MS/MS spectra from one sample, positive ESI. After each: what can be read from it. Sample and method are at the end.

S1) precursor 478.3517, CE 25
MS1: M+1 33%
80.9481	8
81.0702	7	C6H9+
86.0968	64	C5H12N+
88.1123	5	C5H14N+
90.9768	15
95.0858	9	C7H11+
102.1279	6	C6H16N+
104.1072	66	C5H14NO+
124.9995	7
141.1143	5
163.0149	11
167.8708	5
181.0257	13
184.0729	23	C9H12O4+•
194.9346	17
215.2090	8
215.2287	7
220.9329	8
240.0989	15	C12H16O5+•
256.9064	5
262.9218	20
306.2791	8	C20H36NO+ loss of C8H12O4
318.7928	6
337.2732	100	C21H37O3+ loss of C7H11NO2
342.8622	6
419.2552	29
437.2092	10
Best ion formula, uncertain: C28H48NO5+. The call may need more than this one scan. RT = 1.8 min

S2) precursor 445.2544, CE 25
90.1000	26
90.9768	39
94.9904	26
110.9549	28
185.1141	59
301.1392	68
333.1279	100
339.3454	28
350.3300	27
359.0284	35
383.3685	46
Composition C24H38NaO6+; not identified further. This scan alone may not settle the call. The spectrum may be mixed. RT = 1.8 min

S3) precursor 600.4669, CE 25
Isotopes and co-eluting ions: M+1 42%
85.1016	1
87.0445	4	C4H7O2+
89.0600	89	C4H9O2+
90.9765	2
104.1072	3
107.0705	2
131.0702	3
133.0857	100	C6H13O3+
175.0962	2
177.1118	37	C8H17O4+
184.0730	6
185.0758	1
195.1222	1
221.1381	6	C10H21O5+
239.1484	3
283.1741	2
309.1888	1
327.2015	4
350.8922	2
371.2263	4
383.3185	2
411.3497	1
415.2532	40	C18H39O10+ loss of C12H27N
439.3807	1
489.2369	4
497.1549	1
554.2581	4
600.4680	3	C30H66NO10+ precursor
Likely Polidocanol, CCCCCCCCCCCCOCCOCCOCCOCCOCCOCCOCCOCCOCCO or a close isomer (C30H62O10, [M+NH4]+). RT = 1.7 min.
Chance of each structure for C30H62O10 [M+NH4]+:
- Polidocanol, CCCCCCCCCCCCOCCOCCOCCOCCOCCOCCOCCOCCOCCO 71%
- not listed 29%

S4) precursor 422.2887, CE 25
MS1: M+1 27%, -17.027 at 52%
83.0859	2
90.9768	2
109.1013	25	C8H13+
113.1324	2
127.1116	100	C8H15O+
149.0231	33	C8H5O3+
167.0333	2
240.0582	3
330.1064	2
331.1130	60
332.1177	2
Likely formula C24H36O5 ([M+NH4]+, ion C24H40NO5+). Another ion of the same compound would help confirm this. RT = 1.7 min

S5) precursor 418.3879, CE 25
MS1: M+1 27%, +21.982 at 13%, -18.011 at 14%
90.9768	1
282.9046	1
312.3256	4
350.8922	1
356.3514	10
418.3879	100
Best ion formula, uncertain: C24H52NO4+. This scan alone may not settle the call. RT = 1.8 min

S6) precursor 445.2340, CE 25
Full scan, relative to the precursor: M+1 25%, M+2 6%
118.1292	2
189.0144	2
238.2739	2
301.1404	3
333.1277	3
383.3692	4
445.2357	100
Composition C24H38KO5+; not identified further. Another ion of the same compound would help confirm this. RT = 1.8 min

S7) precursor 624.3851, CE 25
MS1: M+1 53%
85.1016	7	C6H13+
86.0968	4
87.0444	2
89.0600	51	C4H9O2+
90.9771	1
104.1074	6	C5H14NO+
127.1478	1
133.0857	50	C6H13O3+
169.0416	3
177.1116	18	C8H17O4+
183.0569	3
184.0729	100	C5H15NO4P+
185.0767	2
198.9734	2
199.0506	2
213.7560	2
221.1386	3
239.1483	2
281.1661	66
325.1163	26	C15H19NO7+•
325.1916	32
369.1411	8
369.2180	11
430.2616	2
578.2734	2
607.2642	2
607.3689	13
624.3900	12	C30H59NO10P+ precursor
Tentatively the lipid PC 22:1;O2 (C30H58NO10P, [M+H]+). The call may need more than this one scan. RT = 1.8 min

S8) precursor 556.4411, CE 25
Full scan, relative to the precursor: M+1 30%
81.0701	2
85.1015	2
87.0444	3
89.0600	90	C4H9O2+
90.9768	3
91.0545	2
93.0700	3
95.0859	3
103.0391	2
131.0697	2
133.0857	100	C6H13O3+
175.0962	2
177.1118	38	C8H17O4+
198.9745	2
221.1375	6
239.1484	3
283.1742	6
327.2006	5	C14H31O8+
339.2880	3
350.8914	2
371.2265	61
415.2832	38
416.2882	3
429.2352	6
464.2235	3
488.3111	4
497.2643	3
556.4393	5	C28H62NO9+ precursor
Likely Octaethylene glycol monododecyl ether, CCCCCCCCCCCCOCCOCCOCCOCCOCCOCCOCCOCCO or a close isomer (C28H58O9, [M+NH4]+). Class: Organooxygen compounds. RT = 1.7 min.
Chance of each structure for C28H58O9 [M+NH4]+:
- Octaethylene glycol monododecyl ether, CCCCCCCCCCCCOCCOCCOCCOCCOCCOCCOCCOCCO 72%
- not listed 28%

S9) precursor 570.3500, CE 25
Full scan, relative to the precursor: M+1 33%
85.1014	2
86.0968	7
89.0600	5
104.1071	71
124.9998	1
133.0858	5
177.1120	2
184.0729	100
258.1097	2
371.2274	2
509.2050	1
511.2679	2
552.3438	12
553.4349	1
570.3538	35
Candidate ion formulas, none certain: C28H54NNaO7P+ (score 0.52, explains 94%). The first would be C28H54NO7P as [M+Na]+. Assuming C28H54NNaO7P+: peaks explained: 552.3438 C28H52NNaO6P+, 104.1071 C5H14NO+, 86.0968 C5H12N+. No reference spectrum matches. RT = 1.7 min

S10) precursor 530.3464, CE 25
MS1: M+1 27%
81.0701	1
85.0287	2
85.0651	5	C5H9O+
86.0965	1
91.0545	2
95.0856	1
103.0392	1
104.1071	9
105.0699	6	C8H9+
109.0649	2
111.0806	5	C7H11O+
123.0803	2
125.0958	2
127.0753	4
129.0908	2
133.1010	100	C10H13+
135.0802	1
146.9818	1
147.0803	4
149.0958	20	C10H13O+
153.0907	10	C9H13O2+
169.0846	1
171.1011	27	C9H15O3+
189.1117	29	C9H17O4+
337.2003	4	C19H29O5+ loss of C12H19NO
471.2481	9
485.2868	7
Likely formula C31H44O6 ([M+NH4]+, ion C31H48NO6+). RT = 1.8 min

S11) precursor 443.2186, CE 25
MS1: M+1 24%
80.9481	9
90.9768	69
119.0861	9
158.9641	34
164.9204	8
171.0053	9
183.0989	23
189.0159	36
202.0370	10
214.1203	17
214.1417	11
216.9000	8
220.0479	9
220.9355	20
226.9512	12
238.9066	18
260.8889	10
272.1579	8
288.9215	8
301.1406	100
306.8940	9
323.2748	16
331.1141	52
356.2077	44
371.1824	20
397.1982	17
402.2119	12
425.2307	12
Composition C24H36KO5+; not identified further. Another ion of the same compound would help confirm this. RT = 1.7 min

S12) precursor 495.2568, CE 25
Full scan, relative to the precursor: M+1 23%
85.1014	1
88.1124	10	C5H14N+
89.1077	2
89.1155	2
90.9768	1
95.0856	1
104.1072	3
109.1011	1
169.0882	1
184.0730	8	C10H11NNaO+
185.0757	2
194.0829	1
211.1352	6
227.0631	100	C7H12N2NaO5+
269.1102	12	C10H18N2NaO5+
318.7918	1
336.8004	2
383.1398	1
439.2016	2
495.2547	6	C25H36N4NaO5+ precursor
Best ion formula, uncertain: C25H36N4NaO5+. The call may need more than this one scan. RT = 1.8 min

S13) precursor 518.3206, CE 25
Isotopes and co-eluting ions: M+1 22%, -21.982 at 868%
85.1014	1
86.0968	21	C5H12N+
95.0857	2
104.1073	4	C5H14NO+
146.9815	91	C2H5NaO4P+
188.0080	1
239.2360	1
257.2470	1
313.2729	54	C19H37O3+
335.2551	2
459.2474	100	C21H41NaO7P+ loss of C3H9N
500.4848	1
518.3207	58	C24H50NNaO7P+ precursor
Tentatively the lipid LPC 16:0 (C24H50NO7P, [M+Na]+). RT = 1.7 min

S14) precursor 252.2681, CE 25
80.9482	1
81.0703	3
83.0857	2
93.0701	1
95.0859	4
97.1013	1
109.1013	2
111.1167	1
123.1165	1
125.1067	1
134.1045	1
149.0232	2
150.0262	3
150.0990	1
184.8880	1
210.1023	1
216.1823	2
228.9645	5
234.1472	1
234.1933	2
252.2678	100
Composition C17H34N+; not identified further. RT = 1.8 min

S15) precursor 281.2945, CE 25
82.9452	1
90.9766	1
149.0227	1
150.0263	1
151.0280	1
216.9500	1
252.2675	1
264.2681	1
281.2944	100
Composition C18H37N2+; not identified further. This scan alone may not settle the call. RT = 1.8 min

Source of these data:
Sample origin: Homo sapiens
Instrument: ABI Sciex 6600 TripleTOF
Study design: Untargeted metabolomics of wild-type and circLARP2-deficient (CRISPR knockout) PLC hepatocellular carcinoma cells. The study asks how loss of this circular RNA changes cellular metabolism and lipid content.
Material: Cultured cells
Strain: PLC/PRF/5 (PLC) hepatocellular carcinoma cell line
Genotype: wild type
This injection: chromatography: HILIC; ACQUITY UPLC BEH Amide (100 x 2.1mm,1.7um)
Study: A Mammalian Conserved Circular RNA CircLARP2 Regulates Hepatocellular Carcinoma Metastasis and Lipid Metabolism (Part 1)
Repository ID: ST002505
